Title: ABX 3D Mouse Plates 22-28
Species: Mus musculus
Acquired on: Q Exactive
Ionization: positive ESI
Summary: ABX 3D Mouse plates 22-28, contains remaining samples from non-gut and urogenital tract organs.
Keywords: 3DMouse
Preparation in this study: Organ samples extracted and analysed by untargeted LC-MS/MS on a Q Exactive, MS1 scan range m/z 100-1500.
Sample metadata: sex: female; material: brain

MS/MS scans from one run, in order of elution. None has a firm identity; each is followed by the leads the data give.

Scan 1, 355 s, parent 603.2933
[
(81.0702 : 12) C6H9+
(95.0857 : 16) C7H11+
(98.9843 : 45) H4O4P+
(105.0698 : 15) C8H9+
(119.0858 : 18) C9H11+
(121.1015 : 15) C9H13+
(131.0856 : 19) C10H11+
(133.1014 : 17) C10H13+
(145.1014 : 12) C11H13+
(147.1172 : 10) C11H15+
(155.0105 : 100) C3H8O5P+
(157.1017 : 11) C12H13+
(161.1328 : 10) C12H17+
(171.1176 : 12) C13H15+
(185.1330 : 12) C14H17+
(189.1637 : 17) C14H21+
(199.1485 : 11) C15H19+
(203.1798 : 24) C15H23+
(245.2272 : 14) C18H29+
(269.2264 : 55) C20H29+
(287.2368 : 69) C20H31O+
(361.2745 : 30) C23H37O3+
]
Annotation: Ion formula probably C29H48O11P+.

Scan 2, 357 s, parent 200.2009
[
(57.0704 : 8) C4H9+
(71.0857 : 1) C5H11+
(72.0446 : 1) C3H6NO+
(74.0603 : 5) C3H8NO+
(74.0969 : 9) C4H12N+
(76.9330 : 1)
(81.0702 : 1) C6H9+
(83.0855 : 1) C6H11+
(85.9874 : 1)
(88.0759 : 17) C4H10NO+
(100.0759 : 1) C5H10NO+
(102.0913 : 10) C5H12NO+ loss of C7H14
(116.1072 : 2) C6H14NO+ loss of C6H12
(117.9597 : 20)
(128.9507 : 1)
(130.1229 : 1) C7H16NO+ loss of C5H10
(135.9702 : 5)
(155.9749 : 2)
(158.1542 : 1) C9H20NO+ loss of C3H6
(200.2010 : 100) C12H26NO+ precursor
]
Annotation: C12H26NO+; most likely C12H25NO as [M+H]+. No structure assigned. Class: Fatty Acyls.
Ranked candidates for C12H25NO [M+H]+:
- N,N-diethyloctanamide, CCCCCCCC(=O)N(CC)CC, p=0.09
- Dodecanamide, CCCCCCCCCCCC(N)=O, p=0.07
- not listed, p=0.84

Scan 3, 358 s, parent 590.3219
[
(67.0546 : 10) C5H7+
(71.0734 : 3)
(79.0545 : 7) C6H7+
(81.0701 : 7) C6H9+
(86.0966 : 44) C5H12N+
(91.0543 : 9) C7H7+
(93.0700 : 9) C7H9+
(95.0858 : 4) C7H11+
(104.1069 : 6) C5H14NO+
(105.0701 : 8) C8H9+
(107.0859 : 4)
(119.0858 : 4) C9H11+
(131.0857 : 4) C10H11+
(146.9819 : 100) C2H5NaO4P+
(385.2758 : 9) C25H37O3+
(407.2558 : 19)
(531.2490 : 27) C27H41NaO7P+ loss of C3H9N
(532.2512 : 4)
(590.3237 : 5) C30H50NNaO7P+ precursor
]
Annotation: A weak lead: LPC 22:6, C30H50NO7P, [M+Na]+.

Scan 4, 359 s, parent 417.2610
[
(60.8984 : 1)
(61.9646 : 1)
(85.0286 : 14) C4H5O2+
(119.0858 : 1) C9H11+
(120.0878 : 1)
(417.2614 : 100) C23H38NaO5+ precursor
]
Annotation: C23H38NaO5+; most likely C23H38O5 as [M+Na]+. No structure assigned. A better scan would help confirm this.
Ranked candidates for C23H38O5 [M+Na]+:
- Gemeprost, CCCCC(C)(C)C(O)C=CC1C(O)CC(=O)C1CCCCC=CC(=O)OC, p=0.17
- not listed, p=0.83

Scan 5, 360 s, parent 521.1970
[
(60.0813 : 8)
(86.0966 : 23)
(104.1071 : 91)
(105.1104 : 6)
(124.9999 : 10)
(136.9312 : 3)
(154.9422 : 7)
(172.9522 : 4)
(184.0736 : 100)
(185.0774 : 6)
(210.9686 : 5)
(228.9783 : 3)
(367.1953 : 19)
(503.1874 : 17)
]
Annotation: Precursor loses H2O to 503.1874. Low-mass fragments fit 104.1071 C5H14NO+, 86.0966 C5H12N+, 60.0813 C3H10N+.

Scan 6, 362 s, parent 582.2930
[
(86.0966 : 20) C5H12N+
(104.1072 : 100) C5H14NO+
(184.0735 : 14)
(523.2241 : 5) C25H41KO7P+ loss of C3H9N
]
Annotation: A weak lead: LPC 20:4, C28H50NO7P, [M+K]+. A better scan would help confirm this.

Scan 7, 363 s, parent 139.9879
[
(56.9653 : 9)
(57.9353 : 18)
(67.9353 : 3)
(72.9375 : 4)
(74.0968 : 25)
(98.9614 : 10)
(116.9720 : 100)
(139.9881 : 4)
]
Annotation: Reads as inorganic or metal-containing ion. A better scan would help confirm this.

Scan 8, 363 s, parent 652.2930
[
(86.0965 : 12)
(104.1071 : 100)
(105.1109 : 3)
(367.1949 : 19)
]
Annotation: Low-mass fragments fit 104.1071 C5H14NO+, 86.0965 C5H12N+.

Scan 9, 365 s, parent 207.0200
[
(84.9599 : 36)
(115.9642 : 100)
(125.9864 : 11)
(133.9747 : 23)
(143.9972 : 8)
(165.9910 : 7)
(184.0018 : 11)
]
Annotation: Reads as inorganic or metal-containing ion.

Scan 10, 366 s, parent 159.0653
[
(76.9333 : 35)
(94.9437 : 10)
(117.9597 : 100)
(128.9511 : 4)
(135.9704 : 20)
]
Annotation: Reads as inorganic or metal-containing ion.

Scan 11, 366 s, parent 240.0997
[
(57.0704 : 3) C4H9+
(86.0966 : 58) C5H12N+
(95.0855 : 4) C7H11+
(98.0448 : 3)
(125.0000 : 61) C2H6O4P+
(134.9340 : 3)
(181.0263 : 55) C5H10O5P+ loss of C3H9N
(181.0474 : 3)
(240.0994 : 100) C8H19NO5P+ precursor
]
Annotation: Tentatively C[N+](C)(C)CCOP(=O)(O)OCCC=O or a related isomer (C8H19NO5P, [M]+). Class: Organic phosphoric acids and derivatives.
Ranked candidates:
- Glycero-3-phosphocholine, C[N+](C)(C)CCOP(=O)([O-])OCC(O)CO as [M+H-H2O]+, p=0.30
- C[N+](C)(C)CCOP(=O)(O)OCCC=O as [M]+, p=0.21
- C[N+](C)(C)CCOP(=O)([O-])OCC1CO1 as [M+H]+, p=0.06
- 2-oxopropyl 2-(trimethylazaniumyl)ethyl phosphate, CC(=O)COP(=O)([O-])OCC[N+](C)(C)C as [M]+, p=0.06
- not listed, p=0.37

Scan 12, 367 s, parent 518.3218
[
(57.0341 : 4)
(57.0704 : 15) C4H9+
(71.0860 : 11) C5H11+
(81.0701 : 4)
(83.0858 : 6) C6H11+
(85.1013 : 10) C6H13+
(86.0967 : 37) C5H12N+
(95.0857 : 8) C7H11+
(104.1070 : 5) C5H14NO+
(146.9819 : 100) C2H5NaO4P+
(313.2740 : 36) C19H37O3+
(459.2484 : 41) C21H41NaO7P+ loss of C3H9N
(460.2519 : 4)
(518.3214 : 14) C24H50NNaO7P+ precursor
]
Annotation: Probably LPC 16:0, C24H50NO7P, as [M+Na]+.

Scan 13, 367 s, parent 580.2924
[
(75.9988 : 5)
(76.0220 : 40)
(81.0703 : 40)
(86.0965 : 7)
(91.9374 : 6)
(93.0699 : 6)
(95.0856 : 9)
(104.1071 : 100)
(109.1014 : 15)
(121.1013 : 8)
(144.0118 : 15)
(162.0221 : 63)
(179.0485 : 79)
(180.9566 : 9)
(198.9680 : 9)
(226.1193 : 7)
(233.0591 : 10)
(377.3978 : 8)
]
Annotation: Low-mass fragments fit 121.1013 C9H13+, 109.1014 C8H13+, 104.1071 C5H14NO+, 95.0856 C7H11+, 93.0699 C7H9+, 86.0965 C5H12N+, 81.0703 C6H9+.

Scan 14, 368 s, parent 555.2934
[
(57.0705 : 20) C4H9+
(71.0859 : 15) C5H11+
(81.0704 : 10) C6H9+
(83.0859 : 3)
(85.1014 : 12) C6H13+
(95.0858 : 13) C7H11+
(97.1016 : 4)
(98.9844 : 22) H4O4P+
(109.1015 : 8) C8H13+
(155.0106 : 100) C3H8O5P+
(313.2736 : 60) C19H37O3+
(314.2764 : 4)
]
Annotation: Probably LPI 16:0, C25H49O12P, as [M+H-H2O]+.

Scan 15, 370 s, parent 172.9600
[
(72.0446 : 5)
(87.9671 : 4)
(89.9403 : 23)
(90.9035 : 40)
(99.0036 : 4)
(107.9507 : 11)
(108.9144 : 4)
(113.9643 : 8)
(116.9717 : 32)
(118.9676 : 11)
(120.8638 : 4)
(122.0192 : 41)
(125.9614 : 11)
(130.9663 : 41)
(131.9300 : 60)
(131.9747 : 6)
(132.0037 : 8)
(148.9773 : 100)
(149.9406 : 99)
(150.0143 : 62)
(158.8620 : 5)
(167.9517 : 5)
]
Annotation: Reads as inorganic or metal-containing ion.
